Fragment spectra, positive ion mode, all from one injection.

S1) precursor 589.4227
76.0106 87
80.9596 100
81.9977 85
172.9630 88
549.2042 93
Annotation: Best ion formula, uncertain: C32H62O7P+. This scan alone may not settle the call. Eluted at 18.6 min.

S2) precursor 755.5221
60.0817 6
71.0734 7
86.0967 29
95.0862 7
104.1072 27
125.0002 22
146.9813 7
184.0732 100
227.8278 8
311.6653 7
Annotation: By mass alone: 104.1072 C5H14NO+, 95.0862 C7H11+, 86.0967 C5H12N+. No confident formula. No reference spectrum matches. Eluted at 18.7 min.

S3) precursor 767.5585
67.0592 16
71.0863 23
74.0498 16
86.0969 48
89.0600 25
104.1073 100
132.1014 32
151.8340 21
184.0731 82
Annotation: By mass alone: 104.1073 C5H14NO+, 89.0600 C4H9O2+, 86.0969 C5H12N+, 71.0863 C5H11+. No confident formula. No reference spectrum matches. Eluted at 18.7 min.

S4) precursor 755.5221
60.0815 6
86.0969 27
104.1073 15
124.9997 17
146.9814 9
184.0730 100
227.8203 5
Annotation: By mass alone: 104.1073 C5H14NO+, 86.0969 C5H12N+, 60.0815 C3H10N+. No confident formula. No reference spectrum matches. Eluted at 18.6 min.

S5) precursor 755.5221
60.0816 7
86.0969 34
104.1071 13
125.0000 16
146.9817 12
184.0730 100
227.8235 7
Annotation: By mass alone: 104.1071 C5H14NO+, 86.0969 C5H12N+. No confident formula. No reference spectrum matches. Eluted at 18.6 min.

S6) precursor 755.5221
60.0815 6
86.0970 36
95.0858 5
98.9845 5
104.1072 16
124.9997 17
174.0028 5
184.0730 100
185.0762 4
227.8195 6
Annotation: By mass alone: 104.1072 C5H14NO+, 86.0970 C5H12N+. No confident formula. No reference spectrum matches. Eluted at 18.6 min.

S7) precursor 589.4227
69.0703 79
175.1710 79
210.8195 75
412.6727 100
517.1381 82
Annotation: Best ion formula, uncertain: C32H62O7P+. This scan alone may not settle the call. Much of the strong signal is not assigned to this ion. Eluted at 18.7 min.

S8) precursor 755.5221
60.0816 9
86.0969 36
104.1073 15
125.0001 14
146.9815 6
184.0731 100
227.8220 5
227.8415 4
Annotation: By mass alone: 104.1073 C5H14NO+, 86.0969 C5H12N+. No confident formula. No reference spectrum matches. Eluted at 18.6 min.

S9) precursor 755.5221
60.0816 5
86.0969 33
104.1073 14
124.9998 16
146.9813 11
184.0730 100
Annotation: By mass alone: 104.1073 C5H14NO+, 86.0969 C5H12N+. No confident formula. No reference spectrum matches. Eluted at 18.6 min.

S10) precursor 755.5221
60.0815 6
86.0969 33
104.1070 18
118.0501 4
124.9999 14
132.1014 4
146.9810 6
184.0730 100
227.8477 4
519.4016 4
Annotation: By mass alone: 104.1070 C5H14NO+, 86.0969 C5H12N+, 60.0815 C3H10N+. No confident formula. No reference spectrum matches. Eluted at 18.7 min.

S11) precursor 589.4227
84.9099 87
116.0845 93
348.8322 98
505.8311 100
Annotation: Best ion formula, uncertain: C32H62O7P+. This scan alone may not settle the call. Eluted at 18.6 min.

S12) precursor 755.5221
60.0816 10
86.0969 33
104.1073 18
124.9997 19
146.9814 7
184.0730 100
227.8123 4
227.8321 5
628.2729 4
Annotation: By mass alone: 104.1073 C5H14NO+, 86.0969 C5H12N+. No confident formula. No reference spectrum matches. Eluted at 18.6 min.

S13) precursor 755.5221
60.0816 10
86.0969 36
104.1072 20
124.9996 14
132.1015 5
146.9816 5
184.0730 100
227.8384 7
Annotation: By mass alone: 104.1072 C5H14NO+, 86.0969 C5H12N+. No confident formula. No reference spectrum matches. Eluted at 18.6 min.

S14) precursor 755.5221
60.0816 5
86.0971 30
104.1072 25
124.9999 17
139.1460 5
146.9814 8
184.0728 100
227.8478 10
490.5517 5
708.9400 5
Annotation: By mass alone: 104.1072 C5H14NO+, 86.0971 C5H12N+. No confident formula. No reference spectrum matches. Eluted at 18.7 min.

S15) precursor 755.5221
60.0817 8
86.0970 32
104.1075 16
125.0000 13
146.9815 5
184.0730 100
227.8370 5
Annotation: By mass alone: 104.1075 C5H14NO+, 86.0970 C5H12N+. No confident formula. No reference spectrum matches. Eluted at 18.7 min.

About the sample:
Source: Homo sapiens
Acquired on: Q Exactive Plus
Study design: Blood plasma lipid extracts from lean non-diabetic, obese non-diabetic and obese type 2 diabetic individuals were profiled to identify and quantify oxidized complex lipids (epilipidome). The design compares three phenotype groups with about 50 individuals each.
Clinical group: lean, no diabetes
Material: blood plasma
Extract: MTBE/methanol
Project: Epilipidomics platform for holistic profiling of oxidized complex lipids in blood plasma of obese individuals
